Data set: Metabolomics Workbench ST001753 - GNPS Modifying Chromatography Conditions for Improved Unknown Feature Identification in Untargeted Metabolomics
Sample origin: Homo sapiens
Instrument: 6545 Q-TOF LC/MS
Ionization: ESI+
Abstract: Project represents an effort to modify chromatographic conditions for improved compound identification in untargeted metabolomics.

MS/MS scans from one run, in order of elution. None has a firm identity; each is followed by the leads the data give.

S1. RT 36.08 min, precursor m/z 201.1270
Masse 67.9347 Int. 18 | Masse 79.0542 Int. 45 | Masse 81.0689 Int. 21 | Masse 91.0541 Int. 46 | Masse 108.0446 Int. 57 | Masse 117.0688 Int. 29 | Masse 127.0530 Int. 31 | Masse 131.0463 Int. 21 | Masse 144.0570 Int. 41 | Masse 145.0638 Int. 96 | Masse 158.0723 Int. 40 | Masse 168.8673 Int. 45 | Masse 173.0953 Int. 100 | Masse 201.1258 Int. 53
Tentative composition C14H17O+.
Assigned peaks: 201.1258 = C14H17O+ precursor | 173.0953 = C12H13O+ | 158.0723 = C11H10O+• | 145.0638 = C10H9O+ | 144.0570 = C10H8O+• | 127.0530 = C10H7+ | 117.0688 = C9H9+ | 91.0541 = C7H7+ | 81.0689 = C6H9+ | 79.0542 = C6H7+
Possible structures for C14H16O [M+H]+ (probability): 2-Isobutoxynaphthalene, CC(C)COc1ccc2ccccc2c1: 21% | other: 79%

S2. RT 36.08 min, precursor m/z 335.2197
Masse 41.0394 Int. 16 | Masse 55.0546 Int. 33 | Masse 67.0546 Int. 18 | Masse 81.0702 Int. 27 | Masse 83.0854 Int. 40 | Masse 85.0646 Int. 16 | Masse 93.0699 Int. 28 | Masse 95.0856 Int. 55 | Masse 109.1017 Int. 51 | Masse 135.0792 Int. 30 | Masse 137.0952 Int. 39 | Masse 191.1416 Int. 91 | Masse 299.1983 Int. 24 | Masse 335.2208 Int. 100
The ion is C20H31O4+.
Assigned peaks: 335.2208 = C20H31O4+ precursor | 137.0952 = C9H13O+ | 135.0792 = C9H11O+ | 109.1017 = C8H13+ | 95.0856 = C7H11+ | 93.0699 = C7H9+ | 85.0646 = C5H9O+ | 83.0854 = C6H11+ | 81.0702 = C6H9+ | 67.0546 = C5H7+ | 55.0546 = C4H7+ | 41.0394 = C3H5+

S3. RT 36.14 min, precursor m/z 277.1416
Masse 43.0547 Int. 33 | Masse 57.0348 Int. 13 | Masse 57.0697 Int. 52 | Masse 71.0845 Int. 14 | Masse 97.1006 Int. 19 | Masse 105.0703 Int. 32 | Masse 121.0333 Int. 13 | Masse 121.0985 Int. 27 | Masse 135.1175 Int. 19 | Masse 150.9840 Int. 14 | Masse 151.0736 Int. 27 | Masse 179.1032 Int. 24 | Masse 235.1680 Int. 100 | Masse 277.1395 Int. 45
Low-mass fragments fit 105.0703 C8H9+, 97.1006 C7H13+, 57.0697 C4H9+, 43.0547 C3H7+. No confident formula. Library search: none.

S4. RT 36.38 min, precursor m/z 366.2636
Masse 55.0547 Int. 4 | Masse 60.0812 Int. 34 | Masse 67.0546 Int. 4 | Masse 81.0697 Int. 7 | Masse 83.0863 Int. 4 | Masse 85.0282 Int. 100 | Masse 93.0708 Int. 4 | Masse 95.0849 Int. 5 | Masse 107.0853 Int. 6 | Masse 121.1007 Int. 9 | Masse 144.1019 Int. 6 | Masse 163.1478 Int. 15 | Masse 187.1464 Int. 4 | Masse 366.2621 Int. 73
The ion is C21H36NO4+. Class: Fatty Acyls.
Assigned peaks: 366.2621 = C21H36NO4+ precursor | 163.1478 = C12H19+ | 144.1019 = C7H14NO2+ | 121.1007 = C9H13+ | 107.0853 = C8H11+ | 95.0849 = C7H11+ | 85.0282 = C4H5O2+ | 81.0697 = C6H9+ | 67.0546 = C5H7+ | 60.0812 = C3H10N+

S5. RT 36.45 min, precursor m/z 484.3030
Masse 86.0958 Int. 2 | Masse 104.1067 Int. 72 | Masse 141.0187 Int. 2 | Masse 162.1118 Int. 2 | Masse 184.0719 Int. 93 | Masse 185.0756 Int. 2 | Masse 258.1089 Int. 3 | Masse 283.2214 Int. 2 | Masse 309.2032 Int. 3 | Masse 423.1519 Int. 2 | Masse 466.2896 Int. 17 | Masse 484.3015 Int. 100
Tentatively the lipid LPC 14:0;O (C22H46NO8P, [M+H]+).
Assigned peaks: 484.3015 = C22H47NO8P+ precursor | 466.2896 = C22H45NO7P+ | 184.0719 = C9H12O4+• | 104.1067 = C5H14NO+

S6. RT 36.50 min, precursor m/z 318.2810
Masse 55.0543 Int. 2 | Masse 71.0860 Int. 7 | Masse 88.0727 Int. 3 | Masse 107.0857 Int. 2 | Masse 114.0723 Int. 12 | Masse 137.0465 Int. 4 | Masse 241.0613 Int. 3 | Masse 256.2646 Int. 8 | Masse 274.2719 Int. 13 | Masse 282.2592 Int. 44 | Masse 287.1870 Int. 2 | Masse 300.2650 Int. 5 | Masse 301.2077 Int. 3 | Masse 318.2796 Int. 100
Losses from the precursor: 2 H2O to 282.2592. Low-mass fragments fit 71.0860 C5H11+, 55.0543 C4H7+. No confident formula. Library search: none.

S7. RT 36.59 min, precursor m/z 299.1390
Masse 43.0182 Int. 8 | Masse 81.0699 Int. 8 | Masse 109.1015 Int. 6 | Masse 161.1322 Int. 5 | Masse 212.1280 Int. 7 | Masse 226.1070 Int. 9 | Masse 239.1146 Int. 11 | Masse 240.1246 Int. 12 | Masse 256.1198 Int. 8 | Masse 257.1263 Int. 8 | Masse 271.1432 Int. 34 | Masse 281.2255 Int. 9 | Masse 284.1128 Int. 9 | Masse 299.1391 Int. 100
Tentative composition C17H19N2O3+.
Assigned peaks: 299.1391 = C17H19N2O3+ precursor | 271.1432 = C16H19N2O2+ | 256.1198 = C15H16N2O2+• | 240.1246 = C15H16N2O+• | 109.1015 = C8H13+ | 81.0699 = C6H9+ | 43.0182 = C2H3O+

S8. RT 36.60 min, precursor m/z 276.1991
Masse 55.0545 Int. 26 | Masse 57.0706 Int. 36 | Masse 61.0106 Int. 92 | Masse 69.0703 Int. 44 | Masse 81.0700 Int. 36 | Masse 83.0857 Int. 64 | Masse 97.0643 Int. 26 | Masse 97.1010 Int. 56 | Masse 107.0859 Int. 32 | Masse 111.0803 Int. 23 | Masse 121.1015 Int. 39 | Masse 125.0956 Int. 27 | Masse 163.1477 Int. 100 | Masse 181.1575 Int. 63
Ranked ion formulas (unconfirmed): C14H30NO2S+ (91% of fragment height). If right, neutral C14H29NO2S, [M+H]+. Under C14H30NO2S+: main product ions: 181.1575 C12H21O+, 163.1477 C12H19+, 125.0956 C8H13O+, 121.1015 C9H13+, 111.0803 C7H11O+, 107.0859 C8H11+, 97.1010 C7H13+, 97.0643 C6H9O+, 83.0857 C6H11+, 81.0700 C6H9+, 69.0703 C5H9+, 61.0106 C2H5S+, 57.0706 C4H9+, 55.0545 C4H7+. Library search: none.

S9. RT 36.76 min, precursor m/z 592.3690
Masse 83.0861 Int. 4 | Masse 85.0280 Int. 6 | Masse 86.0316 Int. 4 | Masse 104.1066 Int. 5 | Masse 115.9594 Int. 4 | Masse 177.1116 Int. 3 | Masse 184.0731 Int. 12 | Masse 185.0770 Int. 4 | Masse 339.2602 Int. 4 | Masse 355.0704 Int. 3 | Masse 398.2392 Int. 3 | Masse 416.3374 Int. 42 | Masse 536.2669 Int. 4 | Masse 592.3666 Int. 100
Losses from the precursor: C6H8O6 to 416.3374. Low-mass fragments fit 104.1066 C5H14NO+, 85.0280 C4H5O2+, 83.0861 C6H11+. No confident formula. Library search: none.

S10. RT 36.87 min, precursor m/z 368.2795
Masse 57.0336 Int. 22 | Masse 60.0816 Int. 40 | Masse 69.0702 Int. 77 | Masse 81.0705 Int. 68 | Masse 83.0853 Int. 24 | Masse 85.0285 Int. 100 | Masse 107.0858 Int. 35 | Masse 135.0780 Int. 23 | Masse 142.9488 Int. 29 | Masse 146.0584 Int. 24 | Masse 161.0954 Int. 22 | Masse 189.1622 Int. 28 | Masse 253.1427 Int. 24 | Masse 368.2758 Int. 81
Ranked ion formulas (unconfirmed): C21H38NO4+ (51% of fragment height). Under C21H38NO4+: peaks explained: 253.1427 C14H21O4+, 161.0954 C11H13O+, 107.0858 C8H11+, 85.0285 C4H5O2+, 83.0853 C6H11+, 81.0705 C6H9+, 69.0702 C5H9+, 60.0816 C3H10N+, 57.0336 C3H5O+. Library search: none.

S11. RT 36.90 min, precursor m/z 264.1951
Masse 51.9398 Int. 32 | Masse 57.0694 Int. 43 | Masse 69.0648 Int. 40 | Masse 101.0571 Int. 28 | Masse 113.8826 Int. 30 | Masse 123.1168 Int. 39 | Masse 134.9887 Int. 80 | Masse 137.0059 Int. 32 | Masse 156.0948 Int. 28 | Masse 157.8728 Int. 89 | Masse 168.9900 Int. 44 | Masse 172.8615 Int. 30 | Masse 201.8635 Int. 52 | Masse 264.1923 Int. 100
Low-mass fragments fit 123.1168 C9H15+, 57.0694 C4H9+. No confident formula. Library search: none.

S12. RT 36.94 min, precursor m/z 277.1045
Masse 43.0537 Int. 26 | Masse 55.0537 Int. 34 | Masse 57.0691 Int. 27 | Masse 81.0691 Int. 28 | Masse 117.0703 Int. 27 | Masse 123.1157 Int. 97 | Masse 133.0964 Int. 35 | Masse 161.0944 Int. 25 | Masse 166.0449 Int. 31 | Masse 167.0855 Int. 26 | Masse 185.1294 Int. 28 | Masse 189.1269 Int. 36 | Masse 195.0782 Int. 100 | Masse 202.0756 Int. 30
Tentative composition C13H18NaO5+.

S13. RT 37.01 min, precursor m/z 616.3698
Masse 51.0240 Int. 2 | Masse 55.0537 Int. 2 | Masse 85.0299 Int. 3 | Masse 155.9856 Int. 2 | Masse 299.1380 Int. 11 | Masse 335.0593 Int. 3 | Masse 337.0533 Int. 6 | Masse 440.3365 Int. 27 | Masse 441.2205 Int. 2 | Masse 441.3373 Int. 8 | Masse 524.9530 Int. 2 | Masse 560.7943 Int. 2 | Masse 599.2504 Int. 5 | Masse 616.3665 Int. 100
Losses from the precursor: C6H8O6 to 440.3365. Low-mass fragments fit 55.0537 C4H7+. No confident formula. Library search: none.

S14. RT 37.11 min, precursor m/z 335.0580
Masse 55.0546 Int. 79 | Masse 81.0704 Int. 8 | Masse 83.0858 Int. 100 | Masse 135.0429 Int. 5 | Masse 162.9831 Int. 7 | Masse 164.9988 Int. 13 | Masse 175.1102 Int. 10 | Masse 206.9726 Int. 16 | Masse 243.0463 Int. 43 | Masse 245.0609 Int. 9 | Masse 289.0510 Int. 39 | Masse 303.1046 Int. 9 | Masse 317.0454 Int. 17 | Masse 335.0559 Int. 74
Losses from the precursor: CH2O2 to 289.0510. Low-mass fragments fit 83.0858 C6H11+, 81.0704 C6H9+, 55.0546 C4H7+. No confident formula. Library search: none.

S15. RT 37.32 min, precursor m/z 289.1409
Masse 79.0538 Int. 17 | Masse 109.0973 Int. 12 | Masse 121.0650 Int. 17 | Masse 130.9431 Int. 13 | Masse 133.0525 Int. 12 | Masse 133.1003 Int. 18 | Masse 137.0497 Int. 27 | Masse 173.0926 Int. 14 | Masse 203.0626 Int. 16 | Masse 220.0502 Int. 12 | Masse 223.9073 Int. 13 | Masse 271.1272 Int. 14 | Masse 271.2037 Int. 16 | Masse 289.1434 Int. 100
Low-mass fragments fit 133.1003 C10H13+, 121.0650 C8H9O+, 79.0538 C6H7+. No confident formula. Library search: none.

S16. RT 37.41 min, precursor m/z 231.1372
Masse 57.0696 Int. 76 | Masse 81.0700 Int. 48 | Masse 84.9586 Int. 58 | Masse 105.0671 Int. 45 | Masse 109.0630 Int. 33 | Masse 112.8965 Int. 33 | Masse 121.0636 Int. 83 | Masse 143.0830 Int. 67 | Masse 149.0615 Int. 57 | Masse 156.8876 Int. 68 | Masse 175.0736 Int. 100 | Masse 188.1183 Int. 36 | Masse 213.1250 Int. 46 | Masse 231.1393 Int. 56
Losses from the precursor: C4H8 to 175.0736. Low-mass fragments fit 81.0700 C6H9+, 57.0696 C4H9+. No confident formula. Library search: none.

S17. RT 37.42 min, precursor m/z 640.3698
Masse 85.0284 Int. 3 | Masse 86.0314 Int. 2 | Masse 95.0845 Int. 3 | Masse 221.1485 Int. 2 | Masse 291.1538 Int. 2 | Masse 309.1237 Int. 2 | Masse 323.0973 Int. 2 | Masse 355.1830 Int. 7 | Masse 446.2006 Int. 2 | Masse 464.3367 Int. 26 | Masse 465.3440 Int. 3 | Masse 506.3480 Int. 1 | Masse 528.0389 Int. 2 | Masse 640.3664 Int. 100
Losses from the precursor: C6H8O6 to 464.3367. Low-mass fragments fit 85.0284 C4H5O2+. No confident formula. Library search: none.

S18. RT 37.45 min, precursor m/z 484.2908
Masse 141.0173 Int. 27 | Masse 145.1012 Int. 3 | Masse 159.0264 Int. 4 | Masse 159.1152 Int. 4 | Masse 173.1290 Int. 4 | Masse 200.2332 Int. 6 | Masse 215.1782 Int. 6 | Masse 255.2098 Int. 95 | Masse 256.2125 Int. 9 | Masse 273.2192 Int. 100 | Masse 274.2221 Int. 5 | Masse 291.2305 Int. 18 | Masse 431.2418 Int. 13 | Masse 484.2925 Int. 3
The ion is C25H42NO8+. Class: Steroids and steroid derivatives.
Assigned peaks: 484.2925 = C25H42NO8+ precursor | 431.2418 = C25H35O6+ | 291.2305 = C19H31O2+ | 255.2098 = C19H27+ | 215.1782 = C16H23+ | 141.0173 = C6H5O4+

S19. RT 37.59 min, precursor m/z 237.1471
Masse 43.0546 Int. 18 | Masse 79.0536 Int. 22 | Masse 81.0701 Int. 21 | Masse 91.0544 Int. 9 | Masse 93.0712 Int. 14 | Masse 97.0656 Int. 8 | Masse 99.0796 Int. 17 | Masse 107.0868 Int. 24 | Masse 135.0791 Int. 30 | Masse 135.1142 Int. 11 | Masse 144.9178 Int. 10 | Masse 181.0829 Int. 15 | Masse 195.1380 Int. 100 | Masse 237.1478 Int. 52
The ion is C14H21O3+. This scan alone may not settle the call.
Assigned peaks: 237.1478 = C14H21O3+ precursor | 195.1380 = C12H19O2+ | 99.0796 = C6H11O+ | 91.0544 = C7H7+ | 81.0701 = C6H9+ | 79.0536 = C6H7+ | 43.0546 = C3H7+
Possible structures for C14H22O4 [M+H-H2O]+ (probability): CCCCCc1oc(C(O)CC(=O)O)c(C)c1C (in silico): 12% | CCCCCc1oc(CCC(=O)O)c(CO)c1C (in silico): 3% | other: 85%

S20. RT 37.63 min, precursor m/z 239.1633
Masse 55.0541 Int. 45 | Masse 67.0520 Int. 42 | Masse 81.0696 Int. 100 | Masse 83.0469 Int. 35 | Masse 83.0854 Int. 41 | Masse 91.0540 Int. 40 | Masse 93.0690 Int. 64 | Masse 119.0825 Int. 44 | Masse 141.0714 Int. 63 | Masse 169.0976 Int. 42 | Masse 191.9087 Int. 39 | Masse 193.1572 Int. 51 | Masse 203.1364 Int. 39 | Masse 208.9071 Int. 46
Tentative composition C14H23O3+. Much of the strong signal is not assigned to this ion.

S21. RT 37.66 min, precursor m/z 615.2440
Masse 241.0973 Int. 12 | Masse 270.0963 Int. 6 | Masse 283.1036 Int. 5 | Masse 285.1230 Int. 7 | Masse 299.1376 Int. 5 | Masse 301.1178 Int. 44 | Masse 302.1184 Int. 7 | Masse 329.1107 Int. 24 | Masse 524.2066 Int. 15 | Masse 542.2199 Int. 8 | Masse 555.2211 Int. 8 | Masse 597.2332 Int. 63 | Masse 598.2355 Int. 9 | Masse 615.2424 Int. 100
C33H35N4O8+; most likely C33H34N4O8 as [M+H]+. No structure assigned.
Assigned peaks: 615.2424 = C33H35N4O8+ precursor | 597.2332 = C33H33N4O7+ | 555.2211 = C31H31N4O6+ | 524.2066 = C32H30NO6+ | 329.1107 = C14H19NO8+• | 301.1178 = C16H17N2O4+ | 299.1376 = C17H19N2O3+ | 285.1230 = C16H17N2O3+ | 283.1036 = C11H15N4O5+ | 270.0963 = C12H16NO6+ | 241.0973 = C14H13N2O2+

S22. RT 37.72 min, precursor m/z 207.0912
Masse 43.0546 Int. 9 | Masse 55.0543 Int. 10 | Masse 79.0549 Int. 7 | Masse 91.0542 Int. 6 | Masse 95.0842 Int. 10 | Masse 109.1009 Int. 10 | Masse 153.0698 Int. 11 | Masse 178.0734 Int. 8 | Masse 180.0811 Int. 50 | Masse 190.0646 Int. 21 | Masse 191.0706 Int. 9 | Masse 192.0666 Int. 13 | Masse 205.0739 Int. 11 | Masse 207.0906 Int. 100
Tentative composition C14H11N2+. The call may need more than this one scan.

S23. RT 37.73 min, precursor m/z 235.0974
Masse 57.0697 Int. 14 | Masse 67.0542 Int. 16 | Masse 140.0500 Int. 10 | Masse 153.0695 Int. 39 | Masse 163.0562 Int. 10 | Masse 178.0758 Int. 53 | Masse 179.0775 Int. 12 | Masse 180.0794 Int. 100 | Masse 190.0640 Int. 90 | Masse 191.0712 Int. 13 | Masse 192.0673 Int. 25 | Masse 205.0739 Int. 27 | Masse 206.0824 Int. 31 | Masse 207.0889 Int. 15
Low-mass fragments fit 67.0542 C5H7+, 57.0697 C4H9+. No confident formula. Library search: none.

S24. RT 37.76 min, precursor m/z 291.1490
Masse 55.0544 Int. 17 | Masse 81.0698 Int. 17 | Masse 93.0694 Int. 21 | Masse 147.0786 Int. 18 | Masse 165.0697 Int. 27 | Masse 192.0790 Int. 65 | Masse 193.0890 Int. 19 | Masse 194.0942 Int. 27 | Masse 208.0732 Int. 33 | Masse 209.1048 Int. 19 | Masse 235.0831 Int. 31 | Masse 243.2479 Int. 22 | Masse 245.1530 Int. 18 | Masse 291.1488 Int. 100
Low-mass fragments fit 93.0694 C7H9+, 81.0698 C6H9+, 55.0544 C4H7+. No confident formula. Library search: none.

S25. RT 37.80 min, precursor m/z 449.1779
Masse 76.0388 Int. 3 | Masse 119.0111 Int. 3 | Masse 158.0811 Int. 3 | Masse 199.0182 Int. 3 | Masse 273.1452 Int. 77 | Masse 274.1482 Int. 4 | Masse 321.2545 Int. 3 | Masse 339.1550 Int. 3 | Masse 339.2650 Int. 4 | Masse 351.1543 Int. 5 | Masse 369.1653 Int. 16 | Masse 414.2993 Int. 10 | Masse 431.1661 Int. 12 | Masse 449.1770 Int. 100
C21H30NaO9+; most likely C21H30O9 as [M+Na]+. No structure assigned.
Assigned peaks: 449.1770 = C21H30NaO9+ precursor | 431.1661 = C21H28NaO8+ | 369.1653 = C20H26NaO5+ | 339.1550 = C19H24NaO4+ | 273.1452 = C15H22NaO3+

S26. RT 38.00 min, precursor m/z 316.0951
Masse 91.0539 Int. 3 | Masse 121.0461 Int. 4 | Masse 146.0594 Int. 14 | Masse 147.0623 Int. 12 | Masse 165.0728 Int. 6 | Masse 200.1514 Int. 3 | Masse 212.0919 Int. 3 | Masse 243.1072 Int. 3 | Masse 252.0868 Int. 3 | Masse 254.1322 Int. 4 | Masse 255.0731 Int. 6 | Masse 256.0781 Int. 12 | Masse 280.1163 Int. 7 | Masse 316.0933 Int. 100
Tentative composition C18H15NNaO3+. Another ion of the same compound would help confirm this.

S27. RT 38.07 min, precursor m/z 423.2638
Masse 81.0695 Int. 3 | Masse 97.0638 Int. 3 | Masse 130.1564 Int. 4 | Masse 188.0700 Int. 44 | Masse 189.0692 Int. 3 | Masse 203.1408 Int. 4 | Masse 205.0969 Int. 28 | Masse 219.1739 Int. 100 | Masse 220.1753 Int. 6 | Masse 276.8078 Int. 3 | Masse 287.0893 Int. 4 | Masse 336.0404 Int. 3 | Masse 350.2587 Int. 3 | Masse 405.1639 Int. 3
[M+H]+ of C26H34N2O3, probably CC(C)(C)c1cc(CNC(Cc2c[nH]c3ccccc23)C(=O)O)cc(C(C)(C)C)c1O. Class: Carboxylic acids and derivatives.
Assigned peaks: 219.1739 = C15H23O+ | 205.0969 = C11H13N2O2+ | 188.0700 = C11H10NO2+
Possible structures for C26H34N2O3 [M+H]+ (probability): CC(C)(C)c1cc(CNC(Cc2c[nH]c3ccccc23)C(=O)O)cc(C(C)(C)C)c1O: 71% | other: 29%

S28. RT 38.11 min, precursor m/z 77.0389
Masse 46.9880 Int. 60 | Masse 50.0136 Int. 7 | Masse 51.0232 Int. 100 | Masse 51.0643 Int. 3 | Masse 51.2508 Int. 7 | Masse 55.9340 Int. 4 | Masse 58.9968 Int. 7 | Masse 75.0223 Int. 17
The ion is C6H5+. May be an in-source fragment.
Assigned peaks: 51.0232 = C4H3+

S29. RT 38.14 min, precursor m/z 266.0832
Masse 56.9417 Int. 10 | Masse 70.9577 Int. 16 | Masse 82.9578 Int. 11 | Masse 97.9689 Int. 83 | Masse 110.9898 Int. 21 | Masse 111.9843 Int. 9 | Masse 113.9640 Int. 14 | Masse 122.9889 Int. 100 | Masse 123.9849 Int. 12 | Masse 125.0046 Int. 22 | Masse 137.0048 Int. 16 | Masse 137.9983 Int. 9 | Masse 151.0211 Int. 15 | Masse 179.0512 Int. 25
Ranked ion formulas (unconfirmed): C13H16NO3S+ (61% of fragment height). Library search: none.
